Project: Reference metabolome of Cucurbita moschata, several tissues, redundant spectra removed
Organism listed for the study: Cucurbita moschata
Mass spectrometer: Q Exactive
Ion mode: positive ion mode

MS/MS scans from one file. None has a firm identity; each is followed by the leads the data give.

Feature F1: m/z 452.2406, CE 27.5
• 55.019  2%
• 60.082  18% = C3H10N+
• 70.066  3%
• 71.074  6%
• 86.097  50% = C5H12N+
• 97.065  9% = C6H9O+
• 98.985  4%
• 104.107  100% = C5H14NO+
• 125.000  25% = C2H6O4P+
• 184.073  100% = C5H15NO4P+
• 434.230  8%
• 452.241  26% = C20H39NO8P+ precursor
Annotation?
Ion C20H39NO8P+, likely [M+H]+ of C20H38NO8P; structure open. Likely class: Glycerophospholipids.

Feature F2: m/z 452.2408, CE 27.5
• 57.034  2%
• 60.082  16% = C3H10N+
• 67.055  4% = C5H7+
• 70.066  2%
• 71.074  5%
• 79.055  4% = C6H7+
• 81.071  4% = C6H9+
• 86.097  47% = C5H12N+
• 91.055  4%
• 93.070  4%
• 95.086  2%
• 98.985  4%
• 104.107  100% = C5H14NO+
• 107.086  2%
• 125.000  23% = C2H6O4P+
• 184.073  92% = C5H15NO4P+
• 293.175  6% = C17H25O4+
• 311.185  4%
• 434.231  8% = C20H37NO7P+ loss of H2O
• 452.241  30% = C20H39NO8P+ precursor
Which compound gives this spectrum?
Ion C20H39NO8P+, likely [M+H]+ of C20H38NO8P; structure open. Likely class: Glycerophospholipids.

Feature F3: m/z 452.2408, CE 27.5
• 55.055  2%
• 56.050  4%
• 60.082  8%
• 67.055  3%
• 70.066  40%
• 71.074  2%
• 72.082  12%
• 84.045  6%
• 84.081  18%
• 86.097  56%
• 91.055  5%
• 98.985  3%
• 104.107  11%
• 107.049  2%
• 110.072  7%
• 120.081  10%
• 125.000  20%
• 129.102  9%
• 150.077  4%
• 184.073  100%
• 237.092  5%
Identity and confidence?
Low-mass fragments fit 129.102 C6H13N2O+, 120.081 C8H10N+, 110.072 C5H8N3+, 104.107 C5H14NO+, 91.055 C7H7+, 86.097 C5H12N+, 84.081 C5H10N+, 84.045 C4H6NO+. Often a marker: 84.081 (lysine or pipecolate immonium); isomers are possible.

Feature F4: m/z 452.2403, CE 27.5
• 60.082  16% = C3H10N+
• 67.055  3%
• 70.066  2%
• 71.074  5%
• 79.055  3%
• 81.071  4% = C6H9+
• 86.097  47% = C5H12N+
• 91.055  2%
• 93.070  5% = C7H9+
• 98.985  2%
• 104.107  100% = C5H14NO+
• 107.050  8% = C7H7O+
• 121.065  7% = C8H9O+
• 125.000  22% = C2H6O4P+
• 184.073  84% = C5H15NO4P+
• 303.049  2%
• 377.997  3%
• 406.998  2%
• 412.009  2%
• 434.230  5%
• 452.241  29% = C20H39NO8P+ precursor
Identity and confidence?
Ion C20H39NO8P+, likely [M+H]+ of C20H38NO8P; structure open. Likely class: Glycerophospholipids.

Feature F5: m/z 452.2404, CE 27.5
• 55.055  14% = C4H7+
• 57.034  10% = C3H5O+
• 62.061  47% = C2H8NO+
• 67.055  62% = C5H7+
• 69.071  12% = C5H9+
• 70.066  10% = C4H8N+
• 79.055  35% = C6H7+
• 81.071  48% = C6H9+
• 84.082  6% = C5H10N+
• 86.097  11% = C5H12N+
• 91.055  25% = C7H7+
• 93.070  38% = C7H9+
• 95.086  54% = C7H11+
• 98.985  63% = H4O4P+
• 105.070  15% = C8H9+
• 107.086  26% = C8H11+
• 109.102  19% = C8H13+
• 119.086  13% = C9H11+
• 121.101  24% = C9H13+
• 131.086  13% = C10H11+
• 133.101  11% = C10H13+
• 135.117  13% = C10H15+
• 145.101  13% = C11H13+
• 155.010  23% = C3H8O5P+
• 159.117  7% = C12H15+
• 169.102  8% = C13H13+
• 173.021  21% = C3H10O6P+
• 184.074  15% = C5H15NO4P+
• 201.164  25% = C15H21+
• 219.174  49% = C15H23O+
• 237.184  7%
• 280.228  9% = C17H30NO2+
• 293.211  11% = C18H29O3+
• 311.222  100% = C18H31O4+
• 373.177  10%
• 391.188  10% = C18H32O7P+ loss of C2H7NO
Best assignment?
Best ion formula, uncertain: C20H39NO8P+.

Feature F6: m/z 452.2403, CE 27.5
• 55.055  9% = C4H7+
• 57.034  7% = C3H5O+
• 67.055  38% = C5H7+
• 69.071  7% = C5H9+
• 71.050  3%
• 79.055  21% = C6H7+
• 81.071  44% = C6H9+
• 83.086  4% = C6H11+
• 84.081  3%
• 86.097  5% = C5H12N+
• 91.055  12% = C7H7+
• 93.070  19% = C7H9+
• 95.050  3%
• 95.086  34% = C7H11+
• 97.065  3%
• 97.101  3%
• 98.985  4%
• 105.070  7% = C8H9+
• 107.050  8% = C7H7O+
• 107.086  11% = C8H11+
• 109.102  12% = C8H13+
• 117.070  3%
• 119.086  6% = C9H11+
• 121.101  7% = C9H13+
• 123.117  3%
• 131.086  6% = C10H11+
• 133.101  4% = C10H13+
• 135.117  6% = C10H15+
• 137.096  2%
• 145.101  5% = C11H13+
• 159.117  3%
• 184.073  4%
• 201.164  6% = C15H21+
• 219.174  4%
• 311.221  100%
• 312.225  5%
Which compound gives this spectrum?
Best ion formula, uncertain: C20H39NO8P+.

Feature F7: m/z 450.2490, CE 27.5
• 67.055  3%
• 70.066  10% = C4H8N+
• 84.081  2%
• 85.029  4%
• 86.097  7% = C5H12N+
• 89.060  3%
• 91.055  11% = C7H7+
• 97.065  4% = C6H9O+
• 98.097  45% = C6H12N+
• 104.107  9% = C5H14NO+
• 107.049  5% = C7H7O+
• 114.092  3%
• 119.049  20% = C8H7O+
• 120.081  3%
• 125.000  2%
• 140.143  18% = C9H18N+
• 147.044  100% = C9H7O2+
• 158.154  24% = C9H20NO+
• 184.073  8%
• 275.090  3%
• 287.055  4%
• 287.125  3%
• 288.059  8%
• 288.128  8%
• 288.187  4%
• 304.191  2%
• 450.248  51% = C24H36NO7+ precursor
Best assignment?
Ion C24H36NO7+, likely [M+H]+ of C24H35NO7; structure open.

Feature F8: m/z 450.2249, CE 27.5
• 60.082  7% = C3H10N+
• 71.074  4%
• 81.034  3%
• 86.097  34% = C5H12N+
• 98.985  3%
• 104.107  5% = C5H14NO+
• 125.000  24% = C2H6O4P+
• 184.073  100% = C5H15NO4P+
What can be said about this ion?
Ion C20H37NO8P+, likely [M+H]+ of C20H36NO8P; structure open. Likely class: Glycerophospholipids.
Ranked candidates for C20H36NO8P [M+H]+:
  0.12 CCCC=CC(=O)OCC(COP(=O)([O-])OCC[N+](C)(C)C)OC(=O)C=CCCC (in silico)
  0.88 other

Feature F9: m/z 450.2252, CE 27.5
• 60.082  7% = C3H10N+
• 70.066  5% = C4H8N+
• 71.074  3%
• 72.081  2%
• 81.034  7% = C5H5O+
• 84.081  2%
• 86.097  40% = C5H12N+
• 97.065  2%
• 98.097  4%
• 98.985  4%
• 99.045  3%
• 104.107  4%
• 109.029  2%
• 120.081  5% = C8H10N+
• 125.000  23% = C2H6O4P+
• 147.044  3%
• 184.073  100% = C5H15NO4P+
• 191.081  14%
• 307.129  4%
Best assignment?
Best ion formula, uncertain: C20H37NO8P+. Likely class: Glycerophospholipids.
Ranked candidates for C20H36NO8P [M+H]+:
  0.12 CCCC=CC(=O)OCC(COP(=O)([O-])OCC[N+](C)(C)C)OC(=O)C=CCCC (in silico)
  0.88 other

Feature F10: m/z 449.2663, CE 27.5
• 55.055  21% = C4H7+
• 57.034  42% = C3H5O+
• 57.071  26% = C4H9+
• 67.055  45% = C5H7+
• 69.071  24% = C5H9+
• 71.086  18% = C5H11+
• 79.055  10% = C6H7+
• 81.071  34% = C6H9+
• 83.086  18% = C6H11+
• 85.102  8% = C6H13+
• 91.055  7% = C7H7+
• 93.070  12% = C7H9+
• 95.086  39% = C7H11+
• 97.102  12% = C7H13+
• 98.985  55% = H4O4P+
• 105.071  7% = C8H9+
• 107.086  10% = C8H11+
• 109.101  19% = C8H13+
• 113.000  100% = CH6O4P+
• 121.102  6% = C9H13+
• 123.117  11% = C9H15+
• 133.101  4% = C10H13+
• 137.000  43% = C3H6O4P+
• 137.132  5%
• 149.133  5% = C11H17+
• 155.011  52% = C3H8O5P+
• 169.026  15% = C4H10O5P+
• 187.036  9% = C4H12O6P+
• 193.026  6% = C6H10O5P+
• 211.037  7% = C6H12O6P+
• 239.237  4%
• 245.227  8% = C18H29+
• 263.237  7% = C18H31O+
• 313.274  36% = C19H37O3+
• 337.274  90% = C21H37O3+
• 449.265  29% = C22H42O7P+ precursor
What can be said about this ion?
Ion C22H42O7P+, likely [M+H]+ of C22H41O7P; structure open.
Ranked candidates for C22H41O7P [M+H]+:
  0.44 CCCCCC=CCC=CCCCCCCCC(=O)OCC(O)COP(=O)(O)OC
  0.05 CCCCCC=CCC=CCCCCCCCC(=O)OC(CO)COP(=O)(O)OC (in silico)
  0.51 other

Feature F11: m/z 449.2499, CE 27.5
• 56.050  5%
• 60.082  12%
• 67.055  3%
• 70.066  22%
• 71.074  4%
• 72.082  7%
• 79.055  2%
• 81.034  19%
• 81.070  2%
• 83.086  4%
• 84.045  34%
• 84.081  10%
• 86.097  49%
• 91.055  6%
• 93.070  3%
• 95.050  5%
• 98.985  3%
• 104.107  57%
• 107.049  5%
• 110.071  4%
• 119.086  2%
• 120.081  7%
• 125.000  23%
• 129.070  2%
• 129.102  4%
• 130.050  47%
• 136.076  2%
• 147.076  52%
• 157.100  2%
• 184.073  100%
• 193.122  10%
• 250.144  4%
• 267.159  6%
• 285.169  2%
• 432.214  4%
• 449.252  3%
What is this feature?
Low-mass fragments fit 147.076 C5H11N2O3+, 130.050 C5H8NO3+, 120.081 C8H10N+, 104.107 C5H14NO+, 95.050 C6H7O+, 91.055 C7H7+, 86.097 C5H12N+, 84.081 C5H10N+, 84.045 C4H6NO+, 81.034 C5H5O+. Often a marker: 104.107 (choline), 84.045 (glutamate or glutamine fragment); isomers are possible.

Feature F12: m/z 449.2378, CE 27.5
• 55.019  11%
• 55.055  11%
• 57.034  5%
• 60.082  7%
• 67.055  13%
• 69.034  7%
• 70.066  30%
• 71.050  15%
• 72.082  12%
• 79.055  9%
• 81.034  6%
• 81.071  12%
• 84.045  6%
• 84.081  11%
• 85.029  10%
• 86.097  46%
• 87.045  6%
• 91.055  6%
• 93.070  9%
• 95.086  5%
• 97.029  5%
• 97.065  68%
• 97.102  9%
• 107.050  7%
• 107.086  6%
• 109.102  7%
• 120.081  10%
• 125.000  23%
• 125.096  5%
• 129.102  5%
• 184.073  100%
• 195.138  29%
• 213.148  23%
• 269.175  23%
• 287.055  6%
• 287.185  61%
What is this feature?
Mass differences fit C6H10O5 to 287.185, C6H12O6 to 269.175. Low-mass fragments fit 129.102 C6H13N2O+, 125.096 C8H13O+, 120.081 C8H10N+, 109.102 C8H13+, 107.086 C8H11+, 107.050 C7H7O+, 97.102 C7H13+, 97.065 C6H9O+, 97.029 C5H5O2+, 95.086 C7H11+, 93.070 C7H9+, 91.055 C7H7+, 86.097 C5H12N+, 85.029 C4H5O2+, 84.081 C5H10N+, 84.045 C4H6NO+, 81.071 C6H9+, 79.055 C6H7+.

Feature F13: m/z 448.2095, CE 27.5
• 57.034  10% = C3H5O+
• 62.061  18% = C2H8NO+
• 67.055  35% = C5H7+
• 69.071  11% = C5H9+
• 79.055  34% = C6H7+
• 81.071  32% = C6H9+
• 91.055  55% = C7H7+
• 93.071  29% = C7H9+
• 95.050  9% = C6H7O+
• 95.086  17% = C7H11+
• 98.985  44% = H4O4P+
• 105.070  47% = C8H9+
• 107.049  18% = C7H7O+
• 107.086  18% = C8H11+
• 109.065  8% = C7H9O+
• 117.070  22% = C9H9+
• 119.086  35% = C9H11+
• 121.101  9% = C9H13+
• 129.070  13% = C10H9+
• 131.086  52% = C10H11+
• 133.102  12% = C10H13+
• 145.101  19% = C11H13+
• 155.010  15% = C3H8O5P+
• 155.086  8% = C12H11+
• 171.117  11% = C13H15+
• 173.021  9% = C3H10O6P+
• 173.133  12% = C13H17+
• 187.148  18%
• 197.133  24% = C15H17+
• 215.143  41% = C15H19O+
• 233.154  57% = C15H21O2+
• 307.191  100% = C18H27O4+
• 369.146  10% = C18H26O6P+ loss of C2H9NO2
• 387.159  16%
• 412.190  15% = C20H31NO6P+ loss of 2 H2O
• 430.199  52% = C20H33NO7P+ loss of H2O
What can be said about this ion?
Best ion formula, uncertain: C20H35NO8P+.

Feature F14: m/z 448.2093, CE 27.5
• 53.039  4% = C4H5+
• 55.055  8% = C4H7+
• 57.034  8% = C3H5O+
• 67.055  27% = C5H7+
• 69.071  6% = C5H9+
• 79.055  33% = C6H7+
• 81.034  3%
• 81.071  26% = C6H9+
• 91.055  46% = C7H7+
• 93.071  23% = C7H9+
• 95.050  9% = C6H7O+
• 95.086  13% = C7H11+
• 105.070  32% = C8H9+
• 107.050  20% = C7H7O+
• 107.086  9% = C8H11+
• 109.065  5% = C7H9O+
• 117.070  15% = C9H9+
• 119.086  18% = C9H11+
• 121.065  6% = C8H9O+
• 121.102  5% = C9H13+
• 129.070  6% = C10H9+
• 131.086  24% = C10H11+
• 133.065  4%
• 133.101  5% = C10H13+
• 145.102  9% = C11H13+
• 155.086  4%
• 159.117  3%
• 171.117  5% = C13H15+
• 173.133  5% = C13H17+
• 187.149  4%
• 197.133  5% = C15H17+
• 205.159  4% = C14H21O+
• 215.144  5% = C15H19O+
• 233.154  28% = C15H21O2+
• 307.190  100% = C18H27O4+
• 430.199  9% = C20H33NO7P+ loss of H2O
What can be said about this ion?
Best ion formula, uncertain: C20H35NO8P+.

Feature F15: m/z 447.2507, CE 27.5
• 55.055  20% = C4H7+
• 57.034  20% = C3H5O+
• 67.055  73% = C5H7+
• 69.071  28% = C5H9+
• 79.055  59% = C6H7+
• 81.034  17% = C5H5O+
• 81.071  66% = C6H9+
• 83.086  12% = C6H11+
• 91.055  40% = C7H7+
• 93.071  61% = C7H9+
• 95.050  16% = C6H7O+
• 95.086  56% = C7H11+
• 105.070  29% = C8H9+
• 107.049  10% = C7H7O+
• 107.086  38% = C8H11+
• 109.101  23% = C8H13+
• 113.000  96% = CH6O4P+
• 117.070  16% = C9H9+
• 119.086  19% = C9H11+
• 121.065  19% = C8H9O+
• 121.101  23% = C9H13+
• 129.070  9% = C10H9+
• 131.086  20% = C10H11+
• 133.101  17% = C10H13+
• 135.117  24% = C10H15+
• 145.101  17% = C11H13+
• 159.117  12% = C12H15+
• 163.148  14% = C12H19+
• 169.026  44% = C4H10O5P+
• 187.037  11% = C4H12O6P+
• 243.211  25% = C18H27+
• 261.221  29% = C18H29O+
• 317.247  9%
• 335.258  100%
• 349.168  11%
• 367.178  9%
Best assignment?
Best ion formula, uncertain: C22H40O7P+.
Ranked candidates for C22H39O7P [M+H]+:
  0.17 CCC=CCC=CCC=CCCCCCCCC(=O)OCC(O)COP(=O)(O)OC (in silico)
  0.83 other

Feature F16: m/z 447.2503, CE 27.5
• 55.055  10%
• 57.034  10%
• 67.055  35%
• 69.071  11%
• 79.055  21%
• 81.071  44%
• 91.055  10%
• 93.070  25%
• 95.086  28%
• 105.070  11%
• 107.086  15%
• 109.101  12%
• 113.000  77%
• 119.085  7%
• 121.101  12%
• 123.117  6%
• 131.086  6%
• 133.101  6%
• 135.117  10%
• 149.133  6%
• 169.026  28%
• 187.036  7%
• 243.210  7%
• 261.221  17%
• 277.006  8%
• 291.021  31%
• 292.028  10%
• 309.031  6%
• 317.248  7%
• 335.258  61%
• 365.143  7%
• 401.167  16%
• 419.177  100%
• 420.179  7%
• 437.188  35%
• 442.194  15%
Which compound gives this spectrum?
Low-mass fragments fit 149.133 C11H17+, 135.117 C10H15+, 133.101 C10H13+, 131.086 C10H11+, 123.117 C9H15+, 121.101 C9H13+, 119.085 C9H11+, 109.101 C8H13+, 107.086 C8H11+, 105.070 C8H9+, 95.086 C7H11+, 93.070 C7H9+, 91.055 C7H7+, 81.071 C6H9+, 79.055 C6H7+.
